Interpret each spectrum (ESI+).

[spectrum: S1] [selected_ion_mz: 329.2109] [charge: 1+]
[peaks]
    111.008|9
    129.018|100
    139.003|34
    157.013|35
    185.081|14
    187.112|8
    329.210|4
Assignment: Ion formula probably C21H29O3+. The call may need more than this one scan. Much of the strong signal is not assigned to this ion. It comes off at 645 s.

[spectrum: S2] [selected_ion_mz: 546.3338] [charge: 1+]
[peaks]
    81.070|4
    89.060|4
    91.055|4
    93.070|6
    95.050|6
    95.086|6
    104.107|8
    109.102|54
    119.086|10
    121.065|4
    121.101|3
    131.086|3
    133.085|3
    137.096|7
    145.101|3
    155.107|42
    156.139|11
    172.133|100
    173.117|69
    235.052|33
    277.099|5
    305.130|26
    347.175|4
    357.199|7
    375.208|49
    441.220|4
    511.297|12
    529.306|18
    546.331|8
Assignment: Precursor loses H2O + NH3 to 511.297. Low-mass fragments fit 156.139 C9H18NO+, 119.086 C9H11+, 109.102 C8H13+, 104.107 C5H14NO+, 95.086 C7H11+, 95.050 C6H7O+, 93.070 C7H9+. Formula: undetermined. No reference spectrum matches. It comes off at 645 s.

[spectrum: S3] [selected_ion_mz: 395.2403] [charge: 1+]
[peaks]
    81.070|8 "C6H9+"
    85.066|4 "C5H9O+"
    91.055|4 "C7H7+"
    93.071|6 "C7H9+"
    95.050|3 "C6H7O+"
    95.086|9 "C7H11+"
    97.065|3 "C6H9O+"
    105.070|5 "C8H9+"
    107.086|7 "C8H11+"
    109.102|10 "C8H13+"
    113.097|4 "C7H13O+"
    119.086|6 "C9H11+"
    121.102|5 "C9H13+"
    123.081|4 "C8H11O+"
    123.117|4 "C9H15+"
    133.102|7 "C10H13+"
    135.117|5 "C10H15+"
    145.102|5 "C11H13+"
    147.117|4 "C11H15+"
    149.096|3 "C10H13O+"
    159.117|5 "C12H15+"
    161.097|3 "C11H13O+"
    161.133|3 "C12H17+"
    171.117|3 "C13H15+"
    173.097|4 "C12H13O+"
    173.133|3 "C13H17+"
    175.112|4 "C12H15O+"
    195.119|3
    196.170|13
    213.128|3 "C15H17O+"
    221.132|3
    225.110|3 "C10H18NaO4+"
    267.176|3 "C19H23O+"
    345.243|4
    378.331|4
    395.241|100 "precursor"
Assignment: Ion C20H36NaO6+, likely [M+Na]+ of C20H36O6; structure open. (p = 0.82). It comes off at 646 s.

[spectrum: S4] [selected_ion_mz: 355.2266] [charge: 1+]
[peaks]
    81.070|37 "C6H9+"
    91.055|42 "C7H7+"
    93.070|42 "C7H9+"
    95.050|19 "C6H7O+"
    95.086|37 "C7H11+"
    100.076|26
    105.070|43 "C8H9+"
    107.086|34 "C8H11+"
    109.065|22 "C7H9O+"
    109.101|33 "C8H13+"
    117.070|21 "C9H9+"
    119.086|41 "C9H11+"
    121.101|39 "C9H13+"
    123.117|23 "C9H15+"
    129.070|27 "C10H9+"
    131.086|25 "C10H11+"
    133.101|45 "C10H13+"
    135.081|21 "C9H11O+"
    135.117|17 "C10H15+"
    143.086|23 "C11H11+"
    145.101|24 "C11H13+"
    147.081|25 "C10H11O+"
    147.117|24 "C11H15+"
    157.101|32 "C12H13+"
    159.117|20 "C12H15+"
    161.133|20 "C12H17+"
    169.102|21 "C13H13+"
    171.117|27 "C13H15+"
    173.097|21 "C12H13O+"
    173.132|17
    183.117|17 "C14H15+"
    197.132|17 "C15H17+"
    281.190|20 "C20H25O+ (loss of C3H6O2)"
    295.206|65 "C21H27O+ (loss of C2H4O2)"
    323.200|100
    337.215|25
Assignment: The ion is C23H31O3+. (p = 1.00). It comes off at 648 s.

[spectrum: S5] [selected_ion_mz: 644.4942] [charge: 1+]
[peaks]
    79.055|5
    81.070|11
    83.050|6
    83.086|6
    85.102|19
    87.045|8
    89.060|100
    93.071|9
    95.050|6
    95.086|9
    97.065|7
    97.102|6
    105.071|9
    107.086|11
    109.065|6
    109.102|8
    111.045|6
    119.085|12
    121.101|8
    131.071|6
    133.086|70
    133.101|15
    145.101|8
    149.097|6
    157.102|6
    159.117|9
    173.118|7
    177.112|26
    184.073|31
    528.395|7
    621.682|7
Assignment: Low-mass fragments fit 173.118 C9H17O3+, 157.102 C12H13+, 149.097 C10H13O+, 145.101 C11H13+, 133.101 C10H13+, 133.086 C6H13O3+, 131.071 C6H11O3+, 121.101 C9H13+, 119.085 C9H11+, 111.045 C6H7O2+, 109.102 C8H13+, 109.065 C7H9O+, 107.086 C8H11+, 105.071 C8H9+, 97.102 C7H13+, 97.065 C6H9O+, 95.050 C6H7O+, 93.071 C7H9+, 89.060 C4H9O2+, 87.045 C4H7O2+, 85.102 C6H13+, 83.086 C6H11+, 83.050 C5H7O+, 81.070 C6H9+, 79.055 C6H7+. Often a marker: 133.086 (polyethylene glycol unit), 89.060 (polyethylene glycol unit); isomers are possible. Formula: undetermined. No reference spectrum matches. It comes off at 649 s.

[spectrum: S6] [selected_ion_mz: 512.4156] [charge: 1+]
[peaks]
    85.102|17 "C6H13+"
    87.045|4
    89.060|100 "C4H9O2+"
    97.102|4
    117.091|5 "C6H13O2+"
    133.086|48 "C6H13O3+"
    177.112|11 "C8H17O4+"
    257.247|5 "C16H33O2+"
    301.274|3
    327.201|6
    495.389|8
Assignment: [M+NH4]+ of C26H54O8; probably Dodecylheptaglycol, CCCCCCCCCCCCOCCOCCOCCOCCOCCOCCOCCO or a near isomer. Likely class: Organooxygen compounds. (p = 0.70). It comes off at 650 s.
Structure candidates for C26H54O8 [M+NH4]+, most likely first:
- 70% Dodecylheptaglycol, CCCCCCCCCCCCOCCOCCOCCOCCOCCOCCOCCO
- 30% none of these

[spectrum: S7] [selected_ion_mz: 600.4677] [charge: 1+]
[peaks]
    81.071|9 "C6H9+"
    85.102|13 "C6H13+"
    87.045|6 "C4H7O2+"
    89.060|100 "C4H9O2+"
    91.055|7 "C7H7+"
    91.953|6
    93.070|6 "C7H9+"
    95.050|6 "C6H7O+"
    95.086|11 "C7H11+"
    97.065|6 "C6H9O+"
    105.070|10 "C8H9+"
    107.086|12 "C8H11+"
    109.102|8 "C8H13+"
    113.060|6 "C6H9O2+"
    117.091|9 "C6H13O2+"
    119.086|7 "C9H11+"
    120.089|5
    121.102|6 "C9H13+"
    123.116|6 "C9H15+"
    133.086|49 "C6H13O3+"
    133.101|7 "C10H13+"
    135.081|6 "C9H11O+"
    145.101|10 "C11H13+"
    151.075|6 "C9H11O2+"
    155.086|6 "C12H11+"
    159.080|6 "C11H11O+"
    171.118|8 "C13H15+"
    173.097|5 "C12H13O+"
    177.112|13 "C8H17O4+"
    187.112|5 "C13H15O+"
    213.128|6 "C15H17O+"
    257.246|8
    541.308|6
    583.444|6 "C30H63O10+ (loss of NH3)"
Assignment: [M+NH4]+ of C30H62O10; probably Polidocanol, CCCCCCCCCCCCOCCOCCOCCOCCOCCOCCOCCOCCOCCO or a near isomer. A better scan would help confirm this. (p = 0.87). It comes off at 650 s.
Structure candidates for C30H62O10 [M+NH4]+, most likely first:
- 25% Polidocanol, CCCCCCCCCCCCOCCOCCOCCOCCOCCOCCOCCOCCOCCO
- 75% none of these

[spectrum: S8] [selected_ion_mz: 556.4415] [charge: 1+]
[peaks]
    85.102|16 "C6H13+"
    87.045|6 "C4H7O2+"
    89.060|100 "C4H9O2+"
    97.101|4 "C7H13+"
    117.091|7 "C6H13O2+"
    131.070|3
    133.086|56 "C6H13O3+"
    177.112|17 "C8H17O4+"
    257.248|7 "C16H33O2+"
    301.274|3
    371.228|5 "C16H35O9+"
    539.416|7 "C28H59O9+ (loss of NH3)"
Assignment: Tentatively Octaethylene glycol monododecyl ether, CCCCCCCCCCCCOCCOCCOCCOCCOCCOCCOCCOCCO or a related isomer (C28H58O9, [M+NH4]+). Likely class: Organooxygen compounds. (p = 0.58). It comes off at 650 s.
Structure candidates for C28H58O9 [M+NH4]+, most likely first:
- 58% Octaethylene glycol monododecyl ether, CCCCCCCCCCCCOCCOCCOCCOCCOCCOCCOCCOCCO
- 42% none of these

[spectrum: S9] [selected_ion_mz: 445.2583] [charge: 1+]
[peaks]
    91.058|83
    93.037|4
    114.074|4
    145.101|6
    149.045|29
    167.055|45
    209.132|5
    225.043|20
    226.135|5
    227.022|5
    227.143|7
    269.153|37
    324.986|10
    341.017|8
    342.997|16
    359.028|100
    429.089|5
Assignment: Likely siloxane background ion. (p = 0.95). It comes off at 651 s.

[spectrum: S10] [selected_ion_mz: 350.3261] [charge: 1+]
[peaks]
    85.102|43 "C6H13+"
    87.045|8 "C4H7O2+"
    89.060|73
    107.071|4 "C4H11O3+"
    133.086|23
    151.096|100 "C6H15O4+"
    333.300|21 "C19H41O4+ (loss of NH3)"
Assignment: Tentatively 2-[2-(2-tridecoxyethoxy)ethoxy]ethanol, CCCCCCCCCCCCCOCCOCCOCCO or a related isomer (C19H40O4, [M+NH4]+). Likely class: Organooxygen compounds. (p = 0.57). It comes off at 651 s.
Structure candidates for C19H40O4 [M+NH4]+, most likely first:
- 57% 2-[2-(2-tridecoxyethoxy)ethoxy]ethanol, CCCCCCCCCCCCCOCCOCCOCCO
- 43% none of these

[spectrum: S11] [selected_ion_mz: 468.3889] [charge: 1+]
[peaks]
    85.102|16 "C6H13+"
    89.060|100
    97.102|4 "C7H13+"
    117.091|3
    133.086|53
    177.112|15
    257.247|8
    283.175|14
    301.273|3
    451.363|19
Assignment: Ion C24H54NO7+, likely [M+NH4]+ of C24H50O7; structure open. Likely class: Organooxygen compounds. (p = 0.82). It comes off at 652 s.
Structure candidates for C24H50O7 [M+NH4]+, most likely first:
- 38% Hexaethylene glycol monododecyl ether, CCCCCCCCCCCCOCCOCCOCCOCCOCCOCCO
- 5% CCCCCCCCCCC(C)OCCOCCOCCOCCOCCOCCO (in silico)
- 57% none of these

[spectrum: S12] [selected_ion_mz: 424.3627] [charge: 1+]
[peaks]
    85.102|17 "C6H13+"
    89.060|100
    97.102|4
    133.086|54
    151.096|5 "C6H15O4+"
    177.112|10
    239.149|19
    257.247|5
    407.336|22
Assignment: [M+NH4]+ of C22H46O6; probably Laureth-5, CCCCCCCCCCCCOCCOCCOCCOCCOCCO or a near isomer. Likely class: Organooxygen compounds. (p = 0.82). It comes off at 652 s.
Structure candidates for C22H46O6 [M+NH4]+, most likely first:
- 82% Laureth-5, CCCCCCCCCCCCOCCOCCOCCOCCOCCO
- 18% none of these

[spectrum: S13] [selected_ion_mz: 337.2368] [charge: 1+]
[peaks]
    85.102|14 "C6H13+"
    86.105|7
    89.060|100
    90.063|24
    107.071|5 "C4H11O3+"
    133.086|23
    134.089|12
    137.060|3
    151.096|47 "C6H15O4+"
    152.100|24
    221.154|24 "C14H21O2+"
    320.288|20
Assignment: Ion C20H33O4+, likely [M+H]+ of C20H32O4; structure open. (p = 0.84). It comes off at 653 s.

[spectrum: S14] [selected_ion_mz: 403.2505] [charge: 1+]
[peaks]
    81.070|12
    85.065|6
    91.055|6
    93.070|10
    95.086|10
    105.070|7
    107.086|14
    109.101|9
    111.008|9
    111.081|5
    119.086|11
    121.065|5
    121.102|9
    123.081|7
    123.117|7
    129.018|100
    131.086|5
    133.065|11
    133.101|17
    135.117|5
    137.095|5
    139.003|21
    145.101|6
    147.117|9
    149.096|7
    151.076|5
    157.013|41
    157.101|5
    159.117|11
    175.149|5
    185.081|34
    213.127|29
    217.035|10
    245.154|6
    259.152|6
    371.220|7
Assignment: Low-mass fragments fit 159.117 C12H15+, 147.117 C11H15+, 145.101 C11H13+, 135.117 C10H15+, 133.101 C10H13+, 131.086 C10H11+, 123.117 C9H15+, 123.081 C8H11O+, 121.102 C9H13+, 121.065 C8H9O+, 119.086 C9H11+, 111.081 C7H11O+, 111.008 C5H3O3+, 109.101 C8H13+, 107.086 C8H11+, 105.070 C8H9+, 95.086 C7H11+, 93.070 C7H9+, 91.055 C7H7+, 85.065 C5H9O+, 81.070 C6H9+. Candidate ion formulas, none certain: C21H39O5S+, score 0.13. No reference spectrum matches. It comes off at 653 s.

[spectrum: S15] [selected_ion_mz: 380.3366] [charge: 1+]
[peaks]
    85.102|15 "C6H13+"
    89.060|100
    107.071|5 "C4H11O3+"
    133.086|44
    151.096|7 "C6H15O4+"
    177.112|10
    195.123|39 "C8H19O5+"
    257.247|4
    363.310|40
Assignment: [M+NH4]+ of C20H42O5; probably 3,6,9,12-Tetraoxatetracosan-1-ol, CCCCCCCCCCCCOCCOCCOCCOCCO or a near isomer. Likely class: Organooxygen compounds. (p = 0.83). It comes off at 653 s.
Structure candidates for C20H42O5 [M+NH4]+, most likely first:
- 83% 3,6,9,12-Tetraoxatetracosan-1-ol, CCCCCCCCCCCCOCCOCCOCCOCCO
- 6% 2-[2-[2-[2-(3-methylundecoxy)ethoxy]ethoxy]ethoxy]ethanol, CCCCCCCCC(C)CCOCCOCCOCCOCCO
- 11% none of these

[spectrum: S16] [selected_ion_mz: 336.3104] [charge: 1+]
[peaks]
    85.102|16 "C6H13+"
    89.060|100
    107.071|6 "C4H11O3+"
    133.086|32
    151.096|69 "C6H15O4+"
    319.284|19
Assignment: [M+NH4]+ of C18H38O4; probably Triethylene Glycol Monododecyl Ether, CCCCCCCCCCCCOCCOCCOCCO or a near isomer. Likely class: Organooxygen compounds. (p = 0.72). It comes off at 653 s.
Structure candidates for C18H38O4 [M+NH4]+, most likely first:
- 72% Triethylene Glycol Monododecyl Ether, CCCCCCCCCCCCOCCOCCOCCO
- 6% 2-[2-[2-(10-methylundecoxy)ethoxy]ethoxy]ethanol, CC(C)CCCCCCCCCOCCOCCOCCO
- 5% 2-[2-[2-(3-methylundecoxy)ethoxy]ethoxy]ethanol, CCCCCCCCC(C)CCOCCOCCOCCO
- 4% 2-[2-[2-(9-methylundecoxy)ethoxy]ethoxy]ethanol, CCC(C)CCCCCCCCOCCOCCOCCO
- 3% 2-[2-[2-(5-methylundecoxy)ethoxy]ethoxy]ethanol, CCCCCCC(C)CCCCOCCOCCOCCO
- 10% none of these

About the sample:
Source given for the study: environmental samples
Instrument: Q Exactive
Study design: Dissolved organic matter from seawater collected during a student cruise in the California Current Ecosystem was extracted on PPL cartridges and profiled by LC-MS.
Preparation in this study: Seawater dissolved organic matter extracted by solid-phase extraction on PPL cartridges; analysed by LC-MS on a Q Exactive.
Extract: solid-phase extraction, PPL cartridge
Material: seawater dissolved organic matter
Setting: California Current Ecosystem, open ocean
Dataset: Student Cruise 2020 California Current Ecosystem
